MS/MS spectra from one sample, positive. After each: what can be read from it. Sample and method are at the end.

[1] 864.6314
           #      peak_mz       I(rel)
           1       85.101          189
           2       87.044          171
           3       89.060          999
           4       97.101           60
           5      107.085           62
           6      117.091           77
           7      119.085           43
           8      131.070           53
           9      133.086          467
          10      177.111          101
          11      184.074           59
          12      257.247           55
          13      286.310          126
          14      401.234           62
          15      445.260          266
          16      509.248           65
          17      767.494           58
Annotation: Small ions: 133.086 C6H13O3+, 131.070 C6H11O3+, 117.091 C6H13O2+, 107.085 C8H11+, 97.101 C7H13+, 89.060 C4H9O2+, 87.044 C4H7O2+, 85.101 C6H13+. No confident formula. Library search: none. Eluted at 387 s.

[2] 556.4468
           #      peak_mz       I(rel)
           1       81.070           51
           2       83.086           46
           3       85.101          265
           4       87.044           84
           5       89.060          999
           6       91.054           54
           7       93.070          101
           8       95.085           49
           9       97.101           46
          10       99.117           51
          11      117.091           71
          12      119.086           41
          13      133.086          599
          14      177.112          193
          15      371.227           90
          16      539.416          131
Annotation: Small ions: 133.086 C6H13O3+, 117.091 C6H13O2+, 99.117 C7H15+, 93.070 C7H9+, 91.054 C7H7+, 89.060 C4H9O2+, 87.044 C4H7O2+, 85.101 C6H13+, 81.070 C6H9+. No confident formula. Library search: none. Eluted at 381 s.

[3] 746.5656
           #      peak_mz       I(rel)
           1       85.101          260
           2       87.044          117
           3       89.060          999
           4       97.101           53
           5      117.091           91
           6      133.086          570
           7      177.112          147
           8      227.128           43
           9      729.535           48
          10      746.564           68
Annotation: Tentatively CCCCCCCCCCCCCOCCOCCOCCOCCOCCOCCOCCOCCOCCOCCOCCOCCO or a related isomer (C37H76O13, [M+NH4]+). Estimated probability 0.51. Eluted at 387 s.
Peaks:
  m/z 746.564 precursor
  m/z 729.535 C37H77O13+ (NH3 lost)
  m/z 227.128 C12H19O4+
  m/z 177.112 C8H17O4+
  m/z 133.086 C6H13O3+
  m/z 117.091 C6H13O2+
  m/z 97.101 C7H13+
  m/z 89.060 C4H9O2+
  m/z 87.044 C4H7O2+
  m/z 85.101 C6H13+
Structure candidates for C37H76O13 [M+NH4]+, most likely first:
  CCCCCCCCCCCCCOCCOCCOCCOCCOCCOCCOCCOCCOCCOCCOCCOCCO 37%
  CC(C)CCCCCCCCCCOCCOCCOCCOCCOCCOCCOCCOCCOCCOCCOCCOCCO 4%
  something else 59%

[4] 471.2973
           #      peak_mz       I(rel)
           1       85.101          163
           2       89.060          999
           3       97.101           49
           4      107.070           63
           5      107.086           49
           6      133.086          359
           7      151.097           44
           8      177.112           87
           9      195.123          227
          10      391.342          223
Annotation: Tentatively CCCCCCCCCCCCCCOCCOCCOCCOCCOS(=O)(=O)O or a related isomer (C22H46O8S, [M+H]+). Likely class: Organic sulfuric acids and derivatives. Estimated probability 0.52. Eluted at 389 s.
Peaks:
  m/z 391.342 C22H47O5+ (SO3 lost)
  m/z 195.123 C8H19O5+
  m/z 177.112 C8H17O4+
  m/z 151.097 C6H15O4+
  m/z 133.086 C6H13O3+
  m/z 107.086 C8H11+
  m/z 107.070 C4H11O3+
  m/z 97.101 C7H13+
  m/z 89.060 C4H9O2+
  m/z 85.101 C6H13+
Structure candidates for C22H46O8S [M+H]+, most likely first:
  CCCCCCCCCCCCCCOCCOCCOCCOCCOS(=O)(=O)O 52%
  something else 48%

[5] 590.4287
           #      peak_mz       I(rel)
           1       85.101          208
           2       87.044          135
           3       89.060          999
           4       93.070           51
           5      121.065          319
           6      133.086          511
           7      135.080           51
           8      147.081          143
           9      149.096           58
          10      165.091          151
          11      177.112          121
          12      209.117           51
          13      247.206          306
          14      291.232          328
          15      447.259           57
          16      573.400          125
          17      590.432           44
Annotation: Tentatively CCCCCCCCCc1ccc(OCCOCCOCCOCCOCCOCCOCCOCCO)cc1 or a related isomer (C31H56O9, [M+NH4]+). Estimated probability 0.52. Eluted at 383 s.
Peaks:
  m/z 590.432 precursor
  m/z 573.400 C31H57O9+ (NH3 lost)
  m/z 447.259 C22H39O9+
  m/z 291.232 C19H31O2+
  m/z 247.206 C17H27O+
  m/z 209.117 C12H17O3+
  m/z 165.091 C10H13O2+
  m/z 149.096 C10H13O+
  m/z 147.081 C10H11O+
  m/z 135.080 C9H11O+
  m/z 121.065 C8H9O+
  m/z 93.070 C7H9+
  m/z 87.044 C4H7O2+
  m/z 85.101 C6H13+
Structure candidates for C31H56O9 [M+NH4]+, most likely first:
  CCCCCCCCCc1ccc(OCCOCCOCCOCCOCCOCCOCCOCCO)cc1 30%
  CCCCCCC(C)(C)c1ccc(OCCOCCOCCOCCOCCOCCOCCOCCO)cc1 20%
  something else 50%

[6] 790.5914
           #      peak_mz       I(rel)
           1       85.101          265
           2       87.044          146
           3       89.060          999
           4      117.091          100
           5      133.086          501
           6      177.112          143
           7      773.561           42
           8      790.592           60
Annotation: Ion C39H84NO14+, likely [M+NH4]+ of C39H80O14; structure open. Estimated probability 0.84. Eluted at 387 s.
Peaks:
  m/z 790.592 precursor
  m/z 773.561 C39H81O14+ (NH3 lost)
  m/z 177.112 C8H17O4+
  m/z 133.086 C6H13O3+
  m/z 117.091 C6H13O2+
  m/z 89.060 C4H9O2+
  m/z 87.044 C4H7O2+
  m/z 85.101 C6H13+
Structure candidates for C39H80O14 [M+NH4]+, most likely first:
  CCCCCCCCCCCCCOCCOCCOCCOCCOCCOCCOCCOCCOCCOCCOCCOCCOCCO 45%
  CC(C)CCCCCCCCCCOCCOCCOCCOCCOCCOCCOCCOCCOCCOCCOCCOCCOCCO 5%
  something else 50%

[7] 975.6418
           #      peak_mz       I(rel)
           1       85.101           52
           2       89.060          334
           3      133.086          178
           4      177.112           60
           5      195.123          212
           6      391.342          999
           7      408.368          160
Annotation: Small ions: 133.086 C6H13O3+, 89.060 C4H9O2+, 85.101 C6H13+. No confident formula. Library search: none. Eluted at 390 s.

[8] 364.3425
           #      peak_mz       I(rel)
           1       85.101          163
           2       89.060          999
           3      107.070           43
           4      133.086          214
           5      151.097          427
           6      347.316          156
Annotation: Tentatively 2-[2-(2-tetradecoxyethoxy)ethoxy]ethanol, CCCCCCCCCCCCCCOCCOCCOCCO or a related isomer (C20H42O4, [M+NH4]+). Estimated probability 0.61. Eluted at 382 s.
Peaks:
  m/z 347.316 C20H43O4+ (NH3 lost)
  m/z 151.097 C6H15O4+
  m/z 107.070 C4H11O3+
  m/z 85.101 C6H13+
Structure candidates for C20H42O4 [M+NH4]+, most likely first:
  2-[2-(2-tetradecoxyethoxy)ethoxy]ethanol, CCCCCCCCCCCCCCOCCOCCOCCO 61%
  something else 39%

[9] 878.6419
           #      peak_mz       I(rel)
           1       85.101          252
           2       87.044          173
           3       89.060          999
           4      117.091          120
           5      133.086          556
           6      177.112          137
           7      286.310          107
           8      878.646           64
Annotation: Tentatively CCCCCCCCCCCCCOCCOCCOCCOCCOCCOCCOCCOCCOCCOCCOCCOCCOCCOCCOCCO or a related isomer (C43H88O16, [M+NH4]+). Likely class: Organooxygen compounds. Estimated probability 0.52. Eluted at 384 s.
Peaks:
  m/z 878.646 precursor
  m/z 286.310 C18H40NO+
  m/z 177.112 C8H17O4+
  m/z 133.086 C6H13O3+
  m/z 117.091 C6H13O2+
  m/z 89.060 C4H9O2+
  m/z 87.044 C4H7O2+
  m/z 85.101 C6H13+
Structure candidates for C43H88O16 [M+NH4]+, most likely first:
  CCCCCCCCCCCCCOCCOCCOCCOCCOCCOCCOCCOCCOCCOCCOCCOCCOCCOCCOCCO 14%
  something else 86%

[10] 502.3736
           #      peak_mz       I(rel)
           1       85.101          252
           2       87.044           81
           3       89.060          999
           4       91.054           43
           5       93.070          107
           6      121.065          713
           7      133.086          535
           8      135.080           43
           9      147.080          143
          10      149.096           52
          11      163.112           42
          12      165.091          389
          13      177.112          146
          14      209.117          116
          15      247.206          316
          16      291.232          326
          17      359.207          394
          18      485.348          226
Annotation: Tentatively CCCCCCCCCc1ccc(OCCOCCOCCOCCOCCOCCO)cc1 or a related isomer (C27H48O7, [M+NH4]+). Likely class: Benzene and substituted derivatives. Estimated probability 0.51. Eluted at 384 s.
Peaks:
  m/z 485.348 C27H49O7+ (NH3 lost)
  m/z 359.207 C18H31O7+
  m/z 247.206 C17H27O+
  m/z 209.117 C12H17O3+
  m/z 165.091 C10H13O2+
  m/z 163.112 C11H15O+
  m/z 149.096 C10H13O+
  m/z 147.080 C10H11O+
  m/z 135.080 C9H11O+
  m/z 121.065 C8H9O+
  m/z 93.070 C7H9+
  m/z 91.054 C7H7+
  m/z 87.044 C4H7O2+
  m/z 85.101 C6H13+
Structure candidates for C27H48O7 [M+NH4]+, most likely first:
  CCCCCCC(C)(C)c1ccc(OCCOCCOCCOCCOCCOCCO)cc1 21%
  CCCCCCCCCc1ccc(OCCOCCOCCOCCOCCOCCO)cc1 14%
  something else 65%

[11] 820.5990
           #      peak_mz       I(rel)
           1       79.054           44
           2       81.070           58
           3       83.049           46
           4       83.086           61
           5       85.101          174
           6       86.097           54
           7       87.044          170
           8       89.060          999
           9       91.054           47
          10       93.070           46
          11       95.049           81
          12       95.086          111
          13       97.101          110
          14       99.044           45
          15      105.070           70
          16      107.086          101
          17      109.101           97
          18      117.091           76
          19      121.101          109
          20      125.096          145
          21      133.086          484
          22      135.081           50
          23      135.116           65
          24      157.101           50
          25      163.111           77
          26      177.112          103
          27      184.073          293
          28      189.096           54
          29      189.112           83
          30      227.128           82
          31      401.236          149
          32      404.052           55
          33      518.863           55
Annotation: Ion formula probably C40H86NO15+. Estimated probability 0.62. Eluted at 389 s.
Peaks:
  m/z 227.128 C12H19O4+
  m/z 189.112 C9H17O4+
  m/z 184.073 C9H12O4+•
  m/z 177.112 C8H17O4+
  m/z 163.111 C11H15O+
  m/z 157.101 C12H13+
  m/z 135.116 C10H15+
  m/z 135.081 C9H11O+
  m/z 133.086 C6H13O3+
  m/z 125.096 C8H13O+
  m/z 121.101 C9H13+
  m/z 117.091 C6H13O2+
  m/z 109.101 C8H13+
  m/z 107.086 C8H11+
  m/z 105.070 C8H9+
  m/z 99.044 C5H7O2+
  m/z 97.101 C7H13+
  m/z 95.086 C7H11+
  m/z 95.049 C6H7O+
  m/z 93.070 C7H9+
  m/z 91.054 C7H7+
  m/z 89.060 C4H9O2+
  m/z 87.044 C4H7O2+
  m/z 85.101 C6H13+
  m/z 83.086 C6H11+
  m/z 83.049 C5H7O+
  m/z 81.070 C6H9+
  m/z 79.054 C6H7+
Structure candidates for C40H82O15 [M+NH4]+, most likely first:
  CCCCCCCCCCCCOCCOCCOCCOCCOCCOCCOCCOCCOCCOCCOCCOCCOCCOCCO 38%
  CCCCCCOCCOCCOCCOCCOCCOCCOCCOCCOCCOCCOCCOCCOCCOCCOCCCCCC 7%
  something else 55%

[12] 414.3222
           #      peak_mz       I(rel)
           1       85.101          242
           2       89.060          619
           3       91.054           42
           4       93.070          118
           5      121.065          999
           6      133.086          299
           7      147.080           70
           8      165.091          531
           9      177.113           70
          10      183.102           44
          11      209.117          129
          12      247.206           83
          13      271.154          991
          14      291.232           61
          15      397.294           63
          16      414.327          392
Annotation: Ion C23H44NO5+, likely [M+NH4]+ of C23H40O5; structure open. Estimated probability 1.00. Eluted at 386 s.
Peaks:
  m/z 397.294 C23H41O5+ (NH3 lost)
  m/z 271.154 C14H23O5+
  m/z 209.117 C12H17O3+
  m/z 183.102 C10H15O3+
  m/z 165.091 C10H13O2+
  m/z 147.080 C10H11O+
  m/z 121.065 C8H9O+
  m/z 93.070 C7H9+
  m/z 91.054 C7H7+
  m/z 85.101 C6H13+
Structure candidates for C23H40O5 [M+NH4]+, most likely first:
  CCCCCCC(C)(C)c1ccc(OCCOCCOCCOCCO)cc1 30%
  something else 70%

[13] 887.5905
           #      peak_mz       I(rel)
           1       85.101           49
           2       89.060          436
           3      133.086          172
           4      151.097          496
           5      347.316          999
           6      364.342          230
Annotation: Small ions: 151.097 C6H15O4+, 133.086 C6H13O3+, 89.060 C4H9O2+. No confident formula. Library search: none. Eluted at 382 s.

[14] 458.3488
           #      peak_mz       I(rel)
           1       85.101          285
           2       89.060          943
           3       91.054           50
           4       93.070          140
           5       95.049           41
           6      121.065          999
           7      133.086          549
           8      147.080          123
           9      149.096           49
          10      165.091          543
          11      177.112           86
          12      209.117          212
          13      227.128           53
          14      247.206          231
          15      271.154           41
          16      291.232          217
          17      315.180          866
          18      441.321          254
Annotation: Tentatively CCCCCCCCCc1ccc(OCCOCCOCCOCCOCCO)cc1 or a related isomer (C25H44O6, [M+NH4]+). Estimated probability 0.51. Eluted at 385 s.
Peaks:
  m/z 441.321 C25H45O6+ (NH3 lost)
  m/z 315.180 C16H27O6+
  m/z 271.154 C14H23O5+
  m/z 247.206 C17H27O+
  m/z 227.128 C12H19O4+
  m/z 209.117 C12H17O3+
  m/z 165.091 C10H13O2+
  m/z 149.096 C10H13O+
  m/z 147.080 C10H11O+
  m/z 121.065 C8H9O+
  m/z 95.049 C6H7O+
  m/z 93.070 C7H9+
  m/z 91.054 C7H7+
  m/z 85.101 C6H13+
Structure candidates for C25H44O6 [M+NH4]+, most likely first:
  CCCCCCC(C)(C)c1ccc(OCCOCCOCCOCCOCCO)cc1 28%
  CCCCCCCCCc1ccc(OCCOCCOCCOCCOCCO)cc1 14%
  something else 58%

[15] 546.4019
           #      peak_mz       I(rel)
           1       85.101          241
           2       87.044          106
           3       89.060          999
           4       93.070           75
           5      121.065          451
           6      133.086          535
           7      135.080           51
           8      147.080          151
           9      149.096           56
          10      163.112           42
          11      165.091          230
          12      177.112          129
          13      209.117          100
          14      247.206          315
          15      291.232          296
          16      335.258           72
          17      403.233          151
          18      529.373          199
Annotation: Tentatively CCCCCCCCCc1ccc(OCCOCCOCCOCCOCCOCCOCCO)cc1 or a related isomer (C29H52O8, [M+NH4]+). Likely class: Benzene and substituted derivatives. Estimated probability 0.52. Eluted at 383 s.
Peaks:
  m/z 529.373 C29H53O8+ (NH3 lost)
  m/z 403.233 C20H35O8+
  m/z 291.232 C19H31O2+
  m/z 247.206 C17H27O+
  m/z 209.117 C12H17O3+
  m/z 165.091 C10H13O2+
  m/z 163.112 C11H15O+
  m/z 149.096 C10H13O+
  m/z 147.080 C10H11O+
  m/z 135.080 C9H11O+
  m/z 121.065 C8H9O+
  m/z 93.070 C7H9+
  m/z 87.044 C4H7O2+
  m/z 85.101 C6H13+
Structure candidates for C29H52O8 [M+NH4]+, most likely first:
  CCCCCCCCCc1ccc(OCCOCCOCCOCCOCCOCCOCCO)cc1 22%
  CCCCCCC(C)(C)c1ccc(OCCOCCOCCOCCOCCOCCOCCO)cc1 18%
  something else 60%

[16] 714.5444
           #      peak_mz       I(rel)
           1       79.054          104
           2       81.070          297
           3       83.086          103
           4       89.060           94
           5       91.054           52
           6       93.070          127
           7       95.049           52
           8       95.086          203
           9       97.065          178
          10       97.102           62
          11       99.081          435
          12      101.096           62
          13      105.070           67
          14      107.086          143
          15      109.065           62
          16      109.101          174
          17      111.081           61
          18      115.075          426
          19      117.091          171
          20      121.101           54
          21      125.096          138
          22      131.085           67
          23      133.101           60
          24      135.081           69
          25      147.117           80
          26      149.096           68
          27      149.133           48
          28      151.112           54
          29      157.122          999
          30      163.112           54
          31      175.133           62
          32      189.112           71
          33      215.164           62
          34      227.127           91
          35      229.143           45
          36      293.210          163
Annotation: Ranked ion formulas (unconfirmed): C40H77NO7P+ (score 0.66, explains 100%); C47H72NO4+ (score 0.33, explains 100%). The first would be C40H76NO7P as [M+H]+. If C40H77NO7P+: main product ions: 293.210 C18H29O3+, 229.143 C12H21O4+, 227.127 C12H19O4+, 215.164 C12H23O3+, 189.112 C9H17O4+, 175.133 C9H19O3+, 163.112 C11H15O+, 157.122 C9H17O2+, 151.112 C10H15O+, 149.133 C11H17+, 149.096 C10H13O+, 147.117 C11H15+, 135.081 C9H11O+, 133.101 C10H13+, 131.085 C10H11+, 125.096 C8H13O+, 121.101 C9H13+, 117.091 C6H13O2+, 115.075 C6H11O2+, 111.081 C7H11O+, 109.101 C8H13+, 109.065 C7H9O+, 107.086 C8H11+, 105.070 C8H9+, 101.096 C6H13O+, 99.081 C6H11O+, 97.102 C7H13+, 97.065 C6H9O+, 95.086 C7H11+, 95.049 C6H7O+, 93.070 C7H9+, 91.054 C7H7+, 83.086 C6H11+, 81.070 C6H9+, 79.054 C6H7+. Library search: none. Eluted at 391 s.

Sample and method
Organism listed for the study: Homo sapiens
Mass spectrometer: Q Exactive
Material: surface swab
Extract: ethanol
Setting: house
Project: Homechem LCMS data
Tags: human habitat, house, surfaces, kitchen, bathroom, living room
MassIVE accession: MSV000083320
